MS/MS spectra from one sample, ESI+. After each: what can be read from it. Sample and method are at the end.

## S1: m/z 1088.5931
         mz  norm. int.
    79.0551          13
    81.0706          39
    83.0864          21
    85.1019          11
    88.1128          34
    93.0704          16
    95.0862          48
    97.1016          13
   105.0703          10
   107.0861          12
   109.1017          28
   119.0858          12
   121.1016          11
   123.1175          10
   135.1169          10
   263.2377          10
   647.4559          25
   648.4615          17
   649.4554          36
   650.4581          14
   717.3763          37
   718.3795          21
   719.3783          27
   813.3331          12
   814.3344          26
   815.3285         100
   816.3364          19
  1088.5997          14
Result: Fragments with one fitting formula: 123.1175 C9H15+, 121.1016 C9H13+, 119.0858 C9H11+, 109.1017 C8H13+, 107.0861 C8H11+, 105.0703 C8H9+, 97.1016 C7H13+, 95.0862 C7H11+, 93.0704 C7H9+, 88.1128 C5H14N+, 85.1019 C6H13+, 83.0864 C6H11+, 81.0706 C6H9+, 79.0551 C6H7+. Elutes at 15.7 min.

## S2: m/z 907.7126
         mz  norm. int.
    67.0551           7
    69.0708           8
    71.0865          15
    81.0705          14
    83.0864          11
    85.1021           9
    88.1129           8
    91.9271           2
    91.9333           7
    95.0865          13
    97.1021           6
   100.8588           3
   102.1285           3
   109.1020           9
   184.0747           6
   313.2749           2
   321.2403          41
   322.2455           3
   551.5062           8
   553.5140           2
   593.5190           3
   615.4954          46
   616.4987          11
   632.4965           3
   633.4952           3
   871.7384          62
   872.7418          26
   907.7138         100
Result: Ion formula probably C56H100KO6+. Another ion of the same compound would help confirm this. Elutes at 15.4 min.

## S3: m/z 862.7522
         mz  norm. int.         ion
    67.0552          11     C5H7+
    69.0705           8     C5H9+
    71.0864          21    C5H11+
    81.0707          20     C6H9+
    83.0864          12    C6H11+
    85.1019          12    C6H13+
    88.1128          39
    91.9288           7
    95.0863          27    C7H11+
    97.1019           6    C7H13+
   109.1018          10    C8H13+
   123.1174           6    C9H15+
   239.2379           7  C16H31O+
   551.5048         100 C35H67O4+
   552.5078          21
   575.5033           6 C37H67O4+
   589.4844           5 C37H65O5+
Result: Ion formula probably C53H100NO7+. Confidence 0.58. Elutes at 15.9 min.

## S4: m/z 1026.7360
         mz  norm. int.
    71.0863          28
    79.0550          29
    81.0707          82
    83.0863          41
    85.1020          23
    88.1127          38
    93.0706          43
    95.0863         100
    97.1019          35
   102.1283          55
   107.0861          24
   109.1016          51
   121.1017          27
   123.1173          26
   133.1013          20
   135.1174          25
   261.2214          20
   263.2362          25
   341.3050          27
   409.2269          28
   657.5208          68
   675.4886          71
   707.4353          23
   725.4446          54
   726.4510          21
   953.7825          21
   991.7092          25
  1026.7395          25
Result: Fragments with one fitting formula: 135.1174 C10H15+, 133.1013 C10H13+, 123.1173 C9H15+, 121.1017 C9H13+, 109.1016 C8H13+, 107.0861 C8H11+, 102.1283 C6H16N+, 97.1019 C7H13+, 95.0863 C7H11+, 93.0706 C7H9+, 88.1127 C5H14N+, 85.1020 C6H13+, 83.0863 C6H11+, 81.0707 C6H9+, 79.0550 C6H7+, 71.0863 C5H11+. Elutes at 15.4 min.

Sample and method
Organism: Homo sapiens
Mass spectrometer: Q-Exactive
Preparation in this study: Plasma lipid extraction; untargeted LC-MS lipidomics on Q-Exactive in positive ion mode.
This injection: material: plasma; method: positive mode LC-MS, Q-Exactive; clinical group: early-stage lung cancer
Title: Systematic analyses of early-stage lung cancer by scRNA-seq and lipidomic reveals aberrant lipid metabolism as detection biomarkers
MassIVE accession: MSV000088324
